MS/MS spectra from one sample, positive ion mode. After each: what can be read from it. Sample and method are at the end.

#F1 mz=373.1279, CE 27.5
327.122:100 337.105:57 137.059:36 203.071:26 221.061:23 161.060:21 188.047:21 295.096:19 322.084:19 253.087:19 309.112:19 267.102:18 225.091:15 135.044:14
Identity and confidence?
Tentative composition C20H21O7+.
Assigned peaks: 135.044: C8H7O2+ | 137.059: C8H9O2+ | 161.060: C10H9O2+ | 188.047: C11H8O3+• | 203.071: C12H11O3+ (loss of C8H10O4) | 221.061: C15H9O2+ (loss of C5H12O5) | 225.091: C15H13O2+ (loss of C5H8O5) | 253.087: C16H13O3+ (loss of C4H8O4) | 267.102: C17H15O3+ (loss of C3H6O4) | 295.096: C18H15O4+ (loss of C2H6O3) | 309.112: C19H17O4+ (loss of CH2O2 + H2O) | 322.084: C19H14O5+• | 327.122: C19H19O5+ (loss of CH2O2)

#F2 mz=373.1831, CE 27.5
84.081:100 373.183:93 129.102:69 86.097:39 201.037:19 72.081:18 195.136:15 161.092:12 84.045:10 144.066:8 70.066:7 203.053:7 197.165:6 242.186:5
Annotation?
Candidate ion formulas, none certain: C14H25N6O6+, score 0.29. Low-mass fragments fit 161.092 C6H13N2O3+, 144.066 C6H10NO3+, 129.102 C6H13N2O+, 86.097 C5H12N+, 84.081 C5H10N+, 84.045 C4H6NO+.

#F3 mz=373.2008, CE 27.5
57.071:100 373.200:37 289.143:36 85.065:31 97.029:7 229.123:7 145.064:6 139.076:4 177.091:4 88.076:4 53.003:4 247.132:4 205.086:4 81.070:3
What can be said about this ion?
C22H29O5+; most likely C22H28O5 as [M+H]+. No structure assigned.
Assigned peaks: 57.071: C4H9+ | 85.065: C5H9O+ | 97.029: C5H5O2+ | 139.076: C8H11O2+ | 145.064: C10H9O+ | 177.091: C11H13O2+ (loss of C11H16O3) | 229.123: C15H17O2+ (loss of C7H12O3) | 289.143: C17H21O4+ (loss of C5H8O) | 373.200: C22H29O5+ (precursor)

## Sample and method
Organism listed for the study: Ginkgo biloba
MS platform: Q Exactive
Title: Reference metabolome of Ginkgo biloba, several tissues, redundant spectra removed
